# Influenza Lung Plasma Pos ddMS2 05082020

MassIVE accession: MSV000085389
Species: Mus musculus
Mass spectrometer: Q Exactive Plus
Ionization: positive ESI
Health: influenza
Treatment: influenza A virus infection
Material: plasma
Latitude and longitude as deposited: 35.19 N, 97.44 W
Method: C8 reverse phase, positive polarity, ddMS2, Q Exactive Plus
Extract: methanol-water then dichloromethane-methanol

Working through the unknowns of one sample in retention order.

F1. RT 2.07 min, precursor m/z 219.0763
Mz 56.9656 Int 7
Mz 120.0447 Int 20 = C7H6NO+ loss of C4H5NO2
Mz 132.0447 Int 7 = C8H6NO+ loss of C3H5NO2
Mz 146.0603 Int 100 = C9H8NO+ loss of C2H3NO2
Mz 154.9429 Int 5
Mz 172.9419 Int 8
Mz 172.9528 Int 12
Mz 174.0553 Int 56 = C10H8NO2+ loss of CH3NO
Mz 190.9514 Int 9
Mz 195.9452 Int 4
What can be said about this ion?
Likely formula C11H10N2O3 ([M+H]+, ion C11H11N2O3+). (p = 0.71)

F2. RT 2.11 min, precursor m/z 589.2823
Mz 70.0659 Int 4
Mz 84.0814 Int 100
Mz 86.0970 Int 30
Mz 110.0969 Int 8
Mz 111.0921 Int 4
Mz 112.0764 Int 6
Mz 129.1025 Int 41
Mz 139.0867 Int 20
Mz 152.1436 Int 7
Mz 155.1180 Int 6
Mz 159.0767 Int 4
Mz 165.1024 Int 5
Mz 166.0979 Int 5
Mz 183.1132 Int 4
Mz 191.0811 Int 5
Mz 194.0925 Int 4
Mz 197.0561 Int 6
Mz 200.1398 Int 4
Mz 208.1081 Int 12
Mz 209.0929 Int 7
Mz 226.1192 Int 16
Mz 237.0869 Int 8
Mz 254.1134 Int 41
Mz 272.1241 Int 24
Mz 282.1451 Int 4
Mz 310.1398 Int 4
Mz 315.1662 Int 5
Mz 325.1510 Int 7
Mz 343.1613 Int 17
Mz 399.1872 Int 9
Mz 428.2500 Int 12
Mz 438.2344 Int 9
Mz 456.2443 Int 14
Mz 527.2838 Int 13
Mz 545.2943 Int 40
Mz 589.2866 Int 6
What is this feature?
Neutral losses: CO2 to 545.2943. By mass alone: 152.1436 C10H18N+, 112.0764 C6H10NO+, 110.0969 C7H12N+, 86.0970 C5H12N+, 84.0814 C5H10N+. No formula scored well. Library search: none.

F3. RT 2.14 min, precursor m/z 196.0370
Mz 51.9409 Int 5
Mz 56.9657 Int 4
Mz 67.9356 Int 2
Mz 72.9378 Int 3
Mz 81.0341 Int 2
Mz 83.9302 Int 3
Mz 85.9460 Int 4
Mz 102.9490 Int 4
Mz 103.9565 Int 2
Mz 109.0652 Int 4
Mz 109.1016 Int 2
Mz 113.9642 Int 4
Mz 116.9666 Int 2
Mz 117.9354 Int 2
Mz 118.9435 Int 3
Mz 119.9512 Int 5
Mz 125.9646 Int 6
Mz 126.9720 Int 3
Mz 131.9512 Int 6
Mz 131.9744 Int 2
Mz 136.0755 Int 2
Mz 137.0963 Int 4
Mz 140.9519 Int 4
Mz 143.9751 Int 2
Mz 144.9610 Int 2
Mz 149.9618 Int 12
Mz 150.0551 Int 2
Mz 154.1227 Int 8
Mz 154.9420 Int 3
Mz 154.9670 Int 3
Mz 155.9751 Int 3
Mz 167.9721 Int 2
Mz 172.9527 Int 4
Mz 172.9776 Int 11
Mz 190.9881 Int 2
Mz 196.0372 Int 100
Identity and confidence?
Ion formula C10H7NNaO2+; adduct and structure open. Another ion of the same compound would help confirm this.

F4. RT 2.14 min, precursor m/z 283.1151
Mz 55.0551 Int 4
Mz 57.0708 Int 7 = C4H9+
Mz 58.0659 Int 4
Mz 67.0551 Int 4
Mz 69.0706 Int 8 = C5H9+
Mz 71.0863 Int 4 = C5H11+
Mz 79.0549 Int 4
Mz 81.0704 Int 6 = C6H9+
Mz 83.0861 Int 4
Mz 89.0603 Int 100 = C4H9O2+
Mz 93.0705 Int 3
Mz 95.0861 Int 4 = C7H11+
Mz 97.0653 Int 3
Mz 97.1016 Int 4 = C7H13+
Mz 121.1016 Int 3
Mz 133.0862 Int 46 = C6H13O3+
Mz 177.1124 Int 13 = C8H17O4+
Mz 193.0845 Int 3
Mz 265.1059 Int 8 = C12H18NaO5+ loss of H2O
Mz 283.1156 Int 73 = C12H20NaO6+ (precursor)
Annotation?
Tentative composition C12H20NaO6+. Another ion of the same compound would help confirm this. (p = 0.53)

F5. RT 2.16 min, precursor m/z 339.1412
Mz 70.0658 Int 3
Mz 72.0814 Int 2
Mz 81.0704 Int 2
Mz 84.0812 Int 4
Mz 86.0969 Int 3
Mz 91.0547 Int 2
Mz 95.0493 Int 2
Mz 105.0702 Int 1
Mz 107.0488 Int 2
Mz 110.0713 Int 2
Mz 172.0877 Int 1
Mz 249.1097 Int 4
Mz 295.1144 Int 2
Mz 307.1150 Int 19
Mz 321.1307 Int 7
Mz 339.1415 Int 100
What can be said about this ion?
By mass alone: 172.0877 C10H10N3+, 110.0713 C5H8N3+, 105.0702 C8H9+, 91.0547 C7H7+, 86.0969 C5H12N+, 84.0812 C5H10N+, 81.0704 C6H9+, 72.0814 C4H10N+, 70.0658 C4H8N+. Ranked ion formulas (unconfirmed): C13H19N6O5+ 0.22. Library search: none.

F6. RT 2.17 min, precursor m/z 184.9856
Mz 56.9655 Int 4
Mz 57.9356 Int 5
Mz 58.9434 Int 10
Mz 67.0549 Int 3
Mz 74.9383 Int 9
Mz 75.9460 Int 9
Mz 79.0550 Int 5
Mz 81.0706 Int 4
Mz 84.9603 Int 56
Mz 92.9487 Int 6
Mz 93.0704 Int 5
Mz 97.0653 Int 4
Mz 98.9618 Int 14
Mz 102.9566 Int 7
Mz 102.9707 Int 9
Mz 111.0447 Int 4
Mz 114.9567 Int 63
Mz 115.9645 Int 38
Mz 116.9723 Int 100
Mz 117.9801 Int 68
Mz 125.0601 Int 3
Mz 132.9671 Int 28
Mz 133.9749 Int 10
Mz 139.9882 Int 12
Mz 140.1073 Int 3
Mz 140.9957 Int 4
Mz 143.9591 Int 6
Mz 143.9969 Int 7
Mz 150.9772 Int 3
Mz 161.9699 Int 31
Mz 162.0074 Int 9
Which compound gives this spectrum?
Reads as inorganic or metal-containing ion. (p = 0.80)

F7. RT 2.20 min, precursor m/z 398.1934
Mz 60.0816 Int 14 = C3H10N+
Mz 70.0658 Int 4 = C4H8N+
Mz 71.0735 Int 4
Mz 86.0970 Int 45 = C5H12N+
Mz 95.0861 Int 16 = C7H11+
Mz 104.1075 Int 100 = C5H14NO+
Mz 125.0001 Int 23 = C2H6O4P+
Mz 184.0736 Int 86 = C5H15NO4P+
Mz 215.1274 Int 4
Mz 380.1840 Int 7 = C16H31NO7P+ loss of H2O
Mz 398.1940 Int 53 = C16H33NO8P+ (precursor)
What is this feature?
A weak lead: LPC 8:1;O, C16H32NO8P, [M+H]+. (p = 0.58)

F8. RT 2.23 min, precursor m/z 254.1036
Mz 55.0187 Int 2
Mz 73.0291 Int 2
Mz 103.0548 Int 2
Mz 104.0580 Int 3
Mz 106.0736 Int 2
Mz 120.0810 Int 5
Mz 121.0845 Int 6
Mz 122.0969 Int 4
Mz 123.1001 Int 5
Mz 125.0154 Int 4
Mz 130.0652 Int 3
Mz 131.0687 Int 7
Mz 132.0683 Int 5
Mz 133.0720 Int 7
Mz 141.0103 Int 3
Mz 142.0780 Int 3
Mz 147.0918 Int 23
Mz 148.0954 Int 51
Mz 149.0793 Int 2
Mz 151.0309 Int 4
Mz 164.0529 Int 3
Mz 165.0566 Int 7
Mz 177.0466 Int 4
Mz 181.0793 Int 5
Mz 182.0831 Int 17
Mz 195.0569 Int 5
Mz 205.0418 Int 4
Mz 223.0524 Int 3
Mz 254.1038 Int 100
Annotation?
Tentative composition C12H17N2O2S+. What was isolated is the M+1 isotope of that ion.

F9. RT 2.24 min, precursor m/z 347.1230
Mz 55.0186 Int 2 = C3H3O+
Mz 65.0393 Int 2 = C5H5+
Mz 67.0550 Int 3 = C5H7+
Mz 92.0500 Int 10 = C6H6N+
Mz 104.1073 Int 2
Mz 120.0448 Int 6 = C7H6NO+
Mz 138.0552 Int 10 = C7H8NO2+
Mz 164.0708 Int 7 = C9H10NO2+
Mz 166.0501 Int 7 = C8H8NO3+
Mz 170.0967 Int 2 = C12H12N+
Mz 182.0814 Int 7 = C9H12NO3+
Mz 184.0750 Int 3
Mz 198.0917 Int 6 = C13H12NO+
Mz 199.0867 Int 3 = C12H11N2O+
Mz 213.1019 Int 5
Mz 214.0863 Int 2 = C13H12NO2+
Mz 226.0870 Int 13 = C14H12NO2+
Mz 227.0813 Int 5
Mz 240.1036 Int 3 = C15H14NO2+
Mz 241.0972 Int 21 = C14H13N2O2+
Mz 242.1034 Int 3
Mz 255.1131 Int 4 = C15H15N2O2+ loss of C2H4O4
Mz 256.0975 Int 2 = C15H14NO3+ loss of C2H5NO3
Mz 258.1124 Int 2 = C15H16NO3+ loss of C2H3NO3
Mz 259.1080 Int 4 = C14H15N2O3+ loss of C3H4O3
Mz 260.1155 Int 2
Mz 268.0974 Int 6 = C16H14NO3+ loss of CH5NO3
Mz 269.0925 Int 6 = C15H13N2O3+ loss of C2H6O3
Mz 283.1078 Int 6 = C16H15N2O3+ loss of CH2O2 + H2O
Mz 286.1076 Int 3 = C16H16NO4+ loss of CH3NO2
Mz 287.1027 Int 12 = C15H15N2O4+ loss of C2H4O2
Mz 301.1181 Int 13
Mz 311.1013 Int 4
Mz 319.1282 Int 4
Mz 329.1127 Int 4
Mz 347.1236 Int 100 = C17H19N2O6+ (precursor)
Which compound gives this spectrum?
Likely formula C17H18N2O6 ([M+H]+, ion C17H19N2O6+). (p = 0.80)

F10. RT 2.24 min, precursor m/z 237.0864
Mz 74.0244 Int 5 = C2H4NO2+
Mz 88.0399 Int 9 = C3H6NO2+
Mz 94.0657 Int 100 = C6H8N+
Mz 99.0082 Int 8 = C4H3O3+
Mz 115.9645 Int 3
Mz 116.0346 Int 15 = C4H6NO3+
Mz 118.0656 Int 4
Mz 120.0448 Int 10 = C7H6NO+
Mz 132.0447 Int 5 = C8H6NO+
Mz 136.0759 Int 5 = C8H10NO+
Mz 143.0813 Int 4
Mz 144.0294 Int 7 = C5H6NO4+ loss of C6H7N
Mz 146.0602 Int 60 = C9H8NO+ loss of C2H5NO3
Mz 147.0554 Int 4
Mz 150.0551 Int 7 = C8H8NO2+ loss of C3H5NO2
Mz 174.0552 Int 31 = C10H8NO2+ loss of CH5NO2
Mz 192.0658 Int 20 = C10H10NO3+ loss of CH3NO
Mz 206.0455 Int 3
Mz 209.0928 Int 3
Mz 219.0773 Int 4 = C11H11N2O3+ loss of H2O
Mz 237.0885 Int 10 = C11H13N2O4+ (precursor)
Annotation?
Tentatively 4-(2-aminophenyl)-2-formamido-4-oxobutanoic acid, Nc1ccccc1C(=O)CC(NC=O)C(=O)O (C11H12N2O4, [M+H]+). (p = 0.52).
Candidates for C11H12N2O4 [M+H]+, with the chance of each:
4-(2-aminophenyl)-2-formamido-4-oxobutanoic acid, Nc1ccccc1C(=O)CC(NC=O)C(=O)O (0.52)
Formylkynurenine, NC(CC(=O)c1ccccc1NC=O)C(=O)O (0.10)
not listed (0.38)

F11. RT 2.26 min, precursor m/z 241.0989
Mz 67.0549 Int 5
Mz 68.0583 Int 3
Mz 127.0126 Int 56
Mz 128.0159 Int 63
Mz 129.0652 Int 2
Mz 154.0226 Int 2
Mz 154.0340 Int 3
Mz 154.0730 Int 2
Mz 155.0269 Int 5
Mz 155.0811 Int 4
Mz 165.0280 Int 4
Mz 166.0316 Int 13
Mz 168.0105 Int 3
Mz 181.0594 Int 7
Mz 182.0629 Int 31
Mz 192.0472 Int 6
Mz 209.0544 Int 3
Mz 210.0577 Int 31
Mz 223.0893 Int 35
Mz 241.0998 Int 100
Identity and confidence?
Probably not a sample metabolite as such: iron adduct ion, FeC10H21N2O+. (p = 0.90)

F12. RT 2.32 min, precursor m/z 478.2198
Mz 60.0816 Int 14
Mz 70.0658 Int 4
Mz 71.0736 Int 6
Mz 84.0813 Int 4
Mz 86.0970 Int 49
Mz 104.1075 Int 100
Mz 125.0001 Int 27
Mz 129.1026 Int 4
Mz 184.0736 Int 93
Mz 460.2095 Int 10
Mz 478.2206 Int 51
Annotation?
Ranked ion formulas (unconfirmed): C21H37NO9P+ 0.85; C26H33NNaO6+ 0.13. If right, neutral C21H36NO9P, [M+H]+. If C21H37NO9P+: assigned ions: 460.2095 C21H35NO8P+, 184.0736 C5H15NO4P+, 125.0001 C2H6O4P+, 104.1075 C5H14NO+, 86.0970 C5H12N+, 84.0813 C5H10N+, 60.0816 C3H10N+. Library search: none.

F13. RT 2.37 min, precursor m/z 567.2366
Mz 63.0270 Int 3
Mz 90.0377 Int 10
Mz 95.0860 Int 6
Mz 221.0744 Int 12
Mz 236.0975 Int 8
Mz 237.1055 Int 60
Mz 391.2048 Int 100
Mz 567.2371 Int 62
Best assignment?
By mass alone: 95.0860 C7H11+. Ranked ion formulas (unconfirmed): C27H39N2O9S+ 0.10. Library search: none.

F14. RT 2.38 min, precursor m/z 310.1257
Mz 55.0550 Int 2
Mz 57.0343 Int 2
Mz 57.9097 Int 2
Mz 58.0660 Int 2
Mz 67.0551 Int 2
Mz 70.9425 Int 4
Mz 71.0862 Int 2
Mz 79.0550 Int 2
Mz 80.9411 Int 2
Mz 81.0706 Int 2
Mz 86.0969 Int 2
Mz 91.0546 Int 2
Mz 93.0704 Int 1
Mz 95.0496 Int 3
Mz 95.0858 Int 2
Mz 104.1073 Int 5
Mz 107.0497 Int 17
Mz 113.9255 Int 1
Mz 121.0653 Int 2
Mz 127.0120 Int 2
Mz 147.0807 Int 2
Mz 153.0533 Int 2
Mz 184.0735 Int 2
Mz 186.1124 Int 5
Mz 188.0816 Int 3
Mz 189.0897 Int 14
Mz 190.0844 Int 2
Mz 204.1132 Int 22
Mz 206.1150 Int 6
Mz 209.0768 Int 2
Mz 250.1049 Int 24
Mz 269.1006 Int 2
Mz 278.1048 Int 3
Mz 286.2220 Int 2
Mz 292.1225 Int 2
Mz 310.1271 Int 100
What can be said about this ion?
By mass alone: 121.0653 C8H9O+, 107.0497 C7H7O+, 104.1073 C5H14NO+, 95.0858 C7H11+, 95.0496 C6H7O+, 93.0704 C7H9+, 91.0546 C7H7+, 86.0969 C5H12N+, 81.0706 C6H9+, 79.0550 C6H7+, 71.0862 C5H11+, 67.0551 C5H7+, 58.0660 C3H8N+, 57.0343 C3H5O+, 55.0550 C4H7+. Ranked ion formulas (unconfirmed): C13H21NNaO6+ 0.08. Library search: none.

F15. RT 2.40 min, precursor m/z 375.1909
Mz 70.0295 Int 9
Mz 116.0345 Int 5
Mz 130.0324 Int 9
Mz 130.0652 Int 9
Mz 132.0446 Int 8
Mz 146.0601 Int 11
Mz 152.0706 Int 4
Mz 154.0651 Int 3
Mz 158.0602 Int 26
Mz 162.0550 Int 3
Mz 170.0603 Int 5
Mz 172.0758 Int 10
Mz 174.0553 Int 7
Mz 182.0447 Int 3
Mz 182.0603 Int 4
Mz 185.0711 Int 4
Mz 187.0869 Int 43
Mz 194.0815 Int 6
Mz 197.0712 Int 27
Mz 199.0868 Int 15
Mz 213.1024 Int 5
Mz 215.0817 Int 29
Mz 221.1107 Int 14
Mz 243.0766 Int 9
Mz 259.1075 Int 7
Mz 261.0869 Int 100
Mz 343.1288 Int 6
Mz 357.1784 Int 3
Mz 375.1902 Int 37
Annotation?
Ranked ion formulas (unconfirmed): C20H27N2O5+ 0.86. If right, neutral C20H26N2O5, [M+H]+. If C20H27N2O5+: fragment formulas: 261.0869 C13H13N2O4+, 243.0766 C13H11N2O3+, 215.0817 C12H11N2O2+, 213.1024 C13H13N2O+, 199.0868 C12H11N2O+, 197.0712 C12H9N2O+, 194.0815 C10H12NO3+, 187.0869 C11H11N2O+, 182.0603 C12H8NO+, 174.0553 C10H8NO2+, 172.0758 C11H10NO+, 170.0603 C11H8NO+, 158.0602 C10H8NO+, 152.0706 C8H10NO2+, 146.0601 C9H8NO+, 132.0446 C8H6NO+, 130.0652 C9H8N+, 116.0345 C4H6NO3+, 70.0295 C3H4NO+. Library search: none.

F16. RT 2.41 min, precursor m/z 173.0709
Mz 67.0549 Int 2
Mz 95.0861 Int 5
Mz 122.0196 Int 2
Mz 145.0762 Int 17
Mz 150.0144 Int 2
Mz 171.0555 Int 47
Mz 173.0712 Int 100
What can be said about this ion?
Tentative composition C10H9N2O+.
